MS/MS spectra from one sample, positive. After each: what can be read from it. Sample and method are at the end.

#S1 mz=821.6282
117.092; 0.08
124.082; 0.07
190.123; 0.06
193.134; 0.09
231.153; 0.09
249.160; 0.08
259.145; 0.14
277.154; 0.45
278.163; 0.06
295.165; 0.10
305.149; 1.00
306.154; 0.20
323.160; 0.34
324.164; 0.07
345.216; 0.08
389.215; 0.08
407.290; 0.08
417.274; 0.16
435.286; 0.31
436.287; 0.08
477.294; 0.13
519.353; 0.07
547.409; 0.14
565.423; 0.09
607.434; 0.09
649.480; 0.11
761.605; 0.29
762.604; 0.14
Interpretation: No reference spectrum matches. No confident formula. Losses from the precursor: C2H4O2 to 761.605. Elutes at 6.9 min.

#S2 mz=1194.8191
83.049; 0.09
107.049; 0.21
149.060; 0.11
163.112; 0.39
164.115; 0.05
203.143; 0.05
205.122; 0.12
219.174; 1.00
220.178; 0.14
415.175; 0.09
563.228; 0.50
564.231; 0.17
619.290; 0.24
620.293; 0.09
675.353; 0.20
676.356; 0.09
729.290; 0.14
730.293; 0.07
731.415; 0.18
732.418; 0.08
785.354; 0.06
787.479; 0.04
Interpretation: [M+NH4]+ of C73H108O12, probably Antioxidant 1010, CC(C)(C)c1cc(CCC(=O)OCC(COC(=O)CCc2cc(C(C)(C)C)c(O)c(C(C)(C)C)c2)(COC(=O)CCc2cc(C(C)(C)C)c(O)c(C(C)(C)C)c2)COC(=O)CCc2cc(C(C)(C)C)c(O)c(C(C)(C)C)c2)cc(C(C)(C)C)c1O. Elutes at 6.9 min.
Candidates for C73H108O12 [M+NH4]+, with the chance of each: 0.84 Antioxidant 1010, CC(C)(C)c1cc(CCC(=O)OCC(COC(=O)CCc2cc(C(C)(C)C)c(O)c(C(C)(C)C)c2)(COC(=O)CCc2cc(C(C)(C)C)c(O)c(C(C)(C)C)c2)COC(=O)CCc2cc(C(C)(C)C)c(O)c(C(C)(C)C)c2)cc(C(C)(C)C)c1O; 0.16 not listed
Fragment ions: 83.049: C5H7O+; 107.049: C7H7O+ hydroxybenzyl; 149.060: C9H9O2+; 163.112: C11H15O+; 203.143: C14H19O+; 205.122: C13H17O2+; 219.174: C15H23O+ (*Cc1cc(C(C)(C)C)c(O)c(C(C)(C)C)c1); 415.175: C23H27O7+; 675.353: C40H51O9+; 729.290: C41H45O12+; 731.415: C44H59O9+; 785.354: C45H53O12+; 787.479: C48H67O9+

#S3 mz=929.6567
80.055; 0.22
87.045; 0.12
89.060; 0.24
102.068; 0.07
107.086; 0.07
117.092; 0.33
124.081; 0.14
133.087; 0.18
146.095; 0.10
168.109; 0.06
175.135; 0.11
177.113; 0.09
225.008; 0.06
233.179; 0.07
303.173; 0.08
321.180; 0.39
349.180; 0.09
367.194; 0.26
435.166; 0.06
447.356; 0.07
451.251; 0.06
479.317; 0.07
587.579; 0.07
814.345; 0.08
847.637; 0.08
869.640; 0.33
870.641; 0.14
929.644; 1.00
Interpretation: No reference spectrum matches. No confident formula. Fragments with one fitting formula: 107.086 C8H11+, 89.060 C4H9O2+, 87.045 C4H7O2+. Often a marker: 89.060 (polyethylene glycol unit); isomers are possible. Elutes at 6.9 min.

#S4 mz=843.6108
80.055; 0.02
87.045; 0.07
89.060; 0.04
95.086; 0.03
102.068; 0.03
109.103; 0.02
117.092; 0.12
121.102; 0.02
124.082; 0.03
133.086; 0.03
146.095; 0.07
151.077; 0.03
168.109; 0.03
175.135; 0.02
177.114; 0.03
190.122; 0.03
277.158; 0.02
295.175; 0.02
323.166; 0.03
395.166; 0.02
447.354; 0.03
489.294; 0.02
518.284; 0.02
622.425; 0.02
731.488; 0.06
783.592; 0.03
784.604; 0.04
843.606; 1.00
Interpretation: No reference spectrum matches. No confident formula. Losses from the precursor: C2H4O2 to 783.592. Fragments with one fitting formula: 133.086 C6H13O3+, 121.102 C9H13+, 95.086 C7H11+, 89.060 C4H9O2+, 87.045 C4H7O2+. Often a marker: 133.086 (polyethylene glycol unit), 89.060 (polyethylene glycol unit); isomers are possible. Elutes at 7.0 min.

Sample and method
Organism: Zea mays
Instrument: Q-Exactive
Preparation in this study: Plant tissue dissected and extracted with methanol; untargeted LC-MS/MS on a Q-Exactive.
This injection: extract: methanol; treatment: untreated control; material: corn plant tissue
Project: Corn-Bacillus Interaction V
Accession: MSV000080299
